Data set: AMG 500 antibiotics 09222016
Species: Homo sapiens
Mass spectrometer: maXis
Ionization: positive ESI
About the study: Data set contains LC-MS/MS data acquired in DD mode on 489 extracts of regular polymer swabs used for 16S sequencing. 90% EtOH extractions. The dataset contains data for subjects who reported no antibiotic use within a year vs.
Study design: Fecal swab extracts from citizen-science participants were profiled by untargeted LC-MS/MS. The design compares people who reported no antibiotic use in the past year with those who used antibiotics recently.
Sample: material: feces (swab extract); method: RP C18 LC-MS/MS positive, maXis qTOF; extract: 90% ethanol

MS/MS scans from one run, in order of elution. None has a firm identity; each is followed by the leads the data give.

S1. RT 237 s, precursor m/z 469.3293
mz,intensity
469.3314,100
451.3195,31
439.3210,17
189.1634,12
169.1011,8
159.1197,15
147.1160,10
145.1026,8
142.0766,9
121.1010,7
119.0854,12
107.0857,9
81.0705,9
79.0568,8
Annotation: Ion formula probably C30H45O4+. Estimated probability 0.81.
Assigned peaks: 469.3314: C30H45O4+ precursor; 451.3195: C30H43O3+; 439.3210: C29H43O3+; 189.1634: C14H21+; 169.1011: C13H13+; 147.1160: C11H15+; 145.1026: C11H13+; 121.1010: C9H13+; 119.0854: C9H11+; 107.0857: C8H11+; 81.0705: C6H9+

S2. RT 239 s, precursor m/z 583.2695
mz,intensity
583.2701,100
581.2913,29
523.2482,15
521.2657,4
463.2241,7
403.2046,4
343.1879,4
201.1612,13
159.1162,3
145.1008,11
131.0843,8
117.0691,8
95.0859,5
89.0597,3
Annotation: Precursor loses C2H4O2 to 523.2482, C6H12O6 to 403.2046. Fragments with one fitting formula: 89.0597 C4H9O2+. No formula scored well. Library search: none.

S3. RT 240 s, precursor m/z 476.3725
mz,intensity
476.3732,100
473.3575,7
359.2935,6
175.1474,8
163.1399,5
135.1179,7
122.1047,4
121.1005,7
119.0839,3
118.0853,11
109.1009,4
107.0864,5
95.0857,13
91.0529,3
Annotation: Ion formula probably C29H50NO4+. Estimated probability 0.57.
Assigned peaks: 476.3732: C29H50NO4+ precursor; 359.2935: C24H39O2+; 175.1474: C13H19+; 135.1179: C10H15+; 121.1005: C9H13+; 119.0839: C9H11+; 118.0853: C5H12NO2+; 109.1009: C8H13+; 107.0864: C8H11+; 95.0857: C7H11+; 91.0529: C7H7+

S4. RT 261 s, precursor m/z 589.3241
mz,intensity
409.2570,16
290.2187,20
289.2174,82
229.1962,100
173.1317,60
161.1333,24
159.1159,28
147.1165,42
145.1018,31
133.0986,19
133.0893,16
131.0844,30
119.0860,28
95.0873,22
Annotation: Precursor loses C6H12O6 to 409.2570. Fragments with one fitting formula: 95.0873 C7H11+. No formula scored well. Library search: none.

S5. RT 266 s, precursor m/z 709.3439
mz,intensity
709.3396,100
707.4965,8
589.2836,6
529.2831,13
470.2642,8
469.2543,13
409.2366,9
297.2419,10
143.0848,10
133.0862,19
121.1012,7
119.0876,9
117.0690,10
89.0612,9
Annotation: Ion formula probably C34H54NaO14+. This scan alone may not settle the call. Estimated probability 0.69.
Assigned peaks: 709.3396: C34H54NaO14+ precursor; 469.2543: C26H38NaO6+; 409.2366: C24H34NaO4+; 133.0862: C6H13O3+; 121.1012: C9H13+; 119.0876: C9H11+; 89.0612: C4H9O2+

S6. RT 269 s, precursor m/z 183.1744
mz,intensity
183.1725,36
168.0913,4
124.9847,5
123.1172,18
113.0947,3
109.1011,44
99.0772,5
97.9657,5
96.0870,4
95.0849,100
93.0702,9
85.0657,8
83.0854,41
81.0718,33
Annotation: Tentatively Dodecanoic acid, CCCCCCCCCCCC(=O)O or a related isomer (C12H24O2, [M+H-H2O]+). Estimated probability 0.60.
Assigned peaks: 183.1725: C12H23O+ precursor; 123.1172: C9H15+; 109.1011: C8H13+; 95.0849: C7H11+; 93.0702: C7H9+; 85.0657: C5H9O+; 83.0854: C6H11+; 81.0718: C6H9+
Possible structures for C12H24O2 [M+H-H2O]+ (probability): 0.60 Dodecanoic acid, CCCCCCCCCCCC(=O)O; 0.40 none of these

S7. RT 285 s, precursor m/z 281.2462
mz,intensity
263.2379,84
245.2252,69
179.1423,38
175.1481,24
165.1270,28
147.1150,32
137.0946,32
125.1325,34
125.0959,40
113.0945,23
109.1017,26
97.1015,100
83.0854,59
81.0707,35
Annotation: Likely formula C18H32O2 ([M+H]+, ion C18H33O2+). Class: Fatty Acyls. Estimated probability 0.79.
Assigned peaks: 263.2379: C18H31O+; 245.2252: C18H29+; 179.1423: C12H19O+; 165.1270: C11H17O+; 137.0946: C9H13O+; 125.1325: C9H17+; 125.0959: C8H13O+; 113.0945: C7H13O+; 109.1017: C8H13+; 97.1015: C7H13+; 83.0854: C6H11+; 81.0707: C6H9+

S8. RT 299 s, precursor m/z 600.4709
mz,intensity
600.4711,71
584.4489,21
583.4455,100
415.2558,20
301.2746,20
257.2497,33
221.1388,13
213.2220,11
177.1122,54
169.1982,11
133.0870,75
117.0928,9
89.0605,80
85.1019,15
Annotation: Tentatively Polidocanol, CCCCCCCCCCCCOCCOCCOCCOCCOCCOCCOCCOCCOCCO or a related isomer (C30H62O10, [M+NH4]+). Class: Organooxygen compounds. Estimated probability 0.57.
Assigned peaks: 600.4711: C30H66NO10+ precursor; 583.4455: C30H63O10+; 415.2558: C18H39O10+; 301.2746: C18H37O3+; 257.2497: C16H33O2+; 221.1388: C10H21O5+; 213.2220: C14H29O+; 177.1122: C8H17O4+; 133.0870: C6H13O3+; 117.0928: C6H13O2+; 89.0605: C4H9O2+; 85.1019: C6H13+
Possible structures for C30H62O10 [M+NH4]+ (probability): 0.57 Polidocanol, CCCCCCCCCCCCOCCOCCOCCOCCOCCOCCOCCOCCOCCO; 0.43 none of these

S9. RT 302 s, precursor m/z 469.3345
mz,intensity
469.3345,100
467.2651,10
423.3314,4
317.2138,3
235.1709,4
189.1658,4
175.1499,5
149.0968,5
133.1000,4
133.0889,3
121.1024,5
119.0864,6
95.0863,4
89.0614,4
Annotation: Composition C30H45O4+; not identified further. Estimated probability 1.00.
Assigned peaks: 469.3345: C30H45O4+ precursor; 317.2138: C20H29O3+; 235.1709: C15H23O2+; 189.1658: C14H21+; 175.1499: C13H19+; 149.0968: C10H13O+; 133.1000: C10H13+; 121.1024: C9H13+; 119.0864: C9H11+; 95.0863: C7H11+

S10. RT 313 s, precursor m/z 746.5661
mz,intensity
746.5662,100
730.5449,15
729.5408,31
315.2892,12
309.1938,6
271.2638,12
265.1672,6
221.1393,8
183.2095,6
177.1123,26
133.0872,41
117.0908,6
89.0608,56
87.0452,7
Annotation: Precursor loses NH3 to 729.5408. Fragments with one fitting formula: 89.0608 C4H9O2+, 87.0452 C4H7O2+. Commonly read as 89.0608 (polyethylene glycol unit), though other structures fit. No formula scored well. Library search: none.

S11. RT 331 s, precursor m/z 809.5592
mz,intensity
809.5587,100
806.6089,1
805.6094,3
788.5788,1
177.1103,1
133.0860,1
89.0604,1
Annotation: Ion formula probably C40H82NaO14+. Another ion of the same compound would help confirm this.

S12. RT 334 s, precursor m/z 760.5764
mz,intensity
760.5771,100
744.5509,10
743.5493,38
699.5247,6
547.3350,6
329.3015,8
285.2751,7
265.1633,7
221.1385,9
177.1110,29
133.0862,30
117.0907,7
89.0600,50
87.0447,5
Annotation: Tentatively CCCCCCCCCCCCCCOCCOCCOCCOCCOCCOCCOCCOCCOCCOCCOCCOCCO or a related isomer (C38H78O13, [M+NH4]+). Class: Organooxygen compounds. Estimated probability 0.50.
Assigned peaks: 760.5771: C38H82NO13+ precursor; 743.5493: C38H79O13+; 699.5247: C36H75O12+; 547.3350: C24H51O13+; 329.3015: C20H41O3+; 265.1633: C12H25O6+; 221.1385: C10H21O5+; 177.1110: C8H17O4+; 133.0862: C6H13O3+; 117.0907: C6H13O2+; 89.0600: C4H9O2+; 87.0447: C4H7O2+
Possible structures for C38H78O13 [M+NH4]+ (probability): 0.25 CCCCCCCCCCCCCCOCCOCCOCCOCCOCCOCCOCCOCCOCCOCCOCCOCCO; 0.75 none of these

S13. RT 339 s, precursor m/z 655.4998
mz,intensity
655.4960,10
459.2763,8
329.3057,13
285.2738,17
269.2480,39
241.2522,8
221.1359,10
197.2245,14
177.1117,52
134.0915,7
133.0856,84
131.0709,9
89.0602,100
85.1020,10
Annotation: Likely formula C34H70O11 ([M+H]+, ion C34H71O11+). Class: Organooxygen compounds. This scan alone may not settle the call. Estimated probability 0.90.
Assigned peaks: 655.4960: C34H71O11+ precursor; 459.2763: C20H43O11+; 329.3057: C20H41O3+; 269.2480: C17H33O2+; 241.2522: C16H33O+; 197.2245: C14H29+; 177.1117: C8H17O4+; 133.0856: C6H13O3+; 131.0709: C6H11O3+; 89.0602: C4H9O2+; 85.1020: C6H13+
Possible structures for C34H70O11 [M+H]+ (probability): 0.42 CCCCCCCCCCCCCCOCCOCCOCCOCCOCCOCCOCCOCCOCCOCCO; 0.58 none of these

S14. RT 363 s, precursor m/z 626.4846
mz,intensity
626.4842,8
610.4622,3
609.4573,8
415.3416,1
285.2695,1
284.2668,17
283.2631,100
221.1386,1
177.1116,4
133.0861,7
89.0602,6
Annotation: Tentatively CCCCCCCCCCCCCCCC(=O)OCCOCCOCCOCCOCCOCCOCCOCCO or a related isomer (C32H64O10, [M+NH4]+). Class: Fatty Acyls. Estimated probability 0.69.
Assigned peaks: 626.4842: C32H68NO10+ precursor; 609.4573: C32H65O10+; 283.2631: C18H35O2+; 133.0861: C6H13O3+; 89.0602: C4H9O2+
Possible structures for C32H64O10 [M+NH4]+ (probability): 0.69 CCCCCCCCCCCCCCCC(=O)OCCOCCOCCOCCOCCOCCOCCOCCO; 0.31 none of these

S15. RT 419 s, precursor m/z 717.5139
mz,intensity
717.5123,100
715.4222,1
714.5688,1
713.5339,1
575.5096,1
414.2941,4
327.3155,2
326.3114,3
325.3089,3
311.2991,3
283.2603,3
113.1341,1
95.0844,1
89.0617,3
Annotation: Fragments with one fitting formula: 113.1341 C8H17+, 89.0617 C4H9O2+. Commonly read as 89.0617 (polyethylene glycol unit), though other structures fit. No formula scored well. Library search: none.

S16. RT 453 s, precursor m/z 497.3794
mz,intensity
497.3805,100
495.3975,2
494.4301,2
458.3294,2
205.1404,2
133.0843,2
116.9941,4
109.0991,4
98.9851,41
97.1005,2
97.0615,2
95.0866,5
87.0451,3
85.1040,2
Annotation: Fragments with one fitting formula: 97.1005 C7H13+, 95.0866 C7H11+, 87.0451 C4H7O2+. No formula scored well. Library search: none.

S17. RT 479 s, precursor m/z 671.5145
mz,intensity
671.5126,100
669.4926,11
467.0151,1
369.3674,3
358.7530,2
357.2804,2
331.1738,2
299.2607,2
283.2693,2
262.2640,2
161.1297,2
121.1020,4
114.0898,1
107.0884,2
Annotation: Fragments with one fitting formula: 121.1020 C9H13+. No formula scored well. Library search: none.

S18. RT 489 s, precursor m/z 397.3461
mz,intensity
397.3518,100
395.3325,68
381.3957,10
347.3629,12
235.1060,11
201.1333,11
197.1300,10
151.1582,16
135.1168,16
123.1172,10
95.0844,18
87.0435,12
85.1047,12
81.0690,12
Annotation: Ion formula probably C28H45O+.

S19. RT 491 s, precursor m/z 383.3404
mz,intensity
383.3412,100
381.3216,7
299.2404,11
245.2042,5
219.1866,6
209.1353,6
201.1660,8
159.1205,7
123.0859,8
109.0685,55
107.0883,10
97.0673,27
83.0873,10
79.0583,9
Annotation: Fragments with one fitting formula: 83.0873 C6H11+. No formula scored well. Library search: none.

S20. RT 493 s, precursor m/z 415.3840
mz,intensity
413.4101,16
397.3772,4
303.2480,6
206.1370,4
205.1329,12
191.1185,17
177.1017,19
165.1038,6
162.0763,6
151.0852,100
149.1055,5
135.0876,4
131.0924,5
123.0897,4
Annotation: No formula scored well. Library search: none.

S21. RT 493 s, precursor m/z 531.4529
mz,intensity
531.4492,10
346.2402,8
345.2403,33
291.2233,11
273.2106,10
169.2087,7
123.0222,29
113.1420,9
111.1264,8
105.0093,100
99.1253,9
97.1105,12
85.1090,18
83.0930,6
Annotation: Tentative formulas, best first: C33H59N2O3+ 0.27. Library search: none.

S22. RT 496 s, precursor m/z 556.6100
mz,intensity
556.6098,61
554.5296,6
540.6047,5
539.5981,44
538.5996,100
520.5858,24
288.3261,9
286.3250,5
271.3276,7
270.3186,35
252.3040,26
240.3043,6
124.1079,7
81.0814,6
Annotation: Precursor loses H2O to 538.5996, 2 H2O to 520.5858. No formula scored well. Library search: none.

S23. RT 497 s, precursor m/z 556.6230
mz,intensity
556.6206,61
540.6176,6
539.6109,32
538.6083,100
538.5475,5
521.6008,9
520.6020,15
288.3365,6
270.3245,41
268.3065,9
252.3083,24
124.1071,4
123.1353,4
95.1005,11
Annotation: Precursor loses H2O to 538.6083, 2 H2O to 520.6020. No formula scored well. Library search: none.

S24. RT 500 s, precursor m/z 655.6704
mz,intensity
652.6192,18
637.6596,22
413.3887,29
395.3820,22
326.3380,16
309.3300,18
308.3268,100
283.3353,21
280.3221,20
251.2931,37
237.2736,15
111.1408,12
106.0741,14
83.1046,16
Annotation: Precursor loses H2O to 637.6596. No formula scored well. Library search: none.

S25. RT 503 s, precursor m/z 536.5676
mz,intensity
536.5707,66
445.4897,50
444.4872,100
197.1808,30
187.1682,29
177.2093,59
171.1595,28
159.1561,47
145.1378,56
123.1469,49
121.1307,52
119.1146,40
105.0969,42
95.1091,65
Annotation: No formula scored well. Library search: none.

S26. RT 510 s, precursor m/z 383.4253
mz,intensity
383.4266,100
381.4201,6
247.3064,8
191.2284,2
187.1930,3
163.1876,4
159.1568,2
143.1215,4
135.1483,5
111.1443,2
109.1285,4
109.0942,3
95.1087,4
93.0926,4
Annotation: No formula scored well. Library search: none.

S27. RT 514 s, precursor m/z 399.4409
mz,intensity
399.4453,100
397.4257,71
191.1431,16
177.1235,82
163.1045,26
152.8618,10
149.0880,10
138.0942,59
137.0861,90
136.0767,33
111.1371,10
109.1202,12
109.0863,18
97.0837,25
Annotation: No formula scored well. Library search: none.

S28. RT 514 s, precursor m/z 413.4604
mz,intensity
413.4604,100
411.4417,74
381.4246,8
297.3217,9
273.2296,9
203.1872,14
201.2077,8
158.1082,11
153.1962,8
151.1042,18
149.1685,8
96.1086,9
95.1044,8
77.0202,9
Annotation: No formula scored well. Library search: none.

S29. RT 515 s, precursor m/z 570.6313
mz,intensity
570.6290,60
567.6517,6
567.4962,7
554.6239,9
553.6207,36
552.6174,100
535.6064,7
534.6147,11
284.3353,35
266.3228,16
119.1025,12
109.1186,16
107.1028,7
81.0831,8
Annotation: Precursor loses H2O to 552.6174, 2 H2O to 534.6147. No formula scored well. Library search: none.
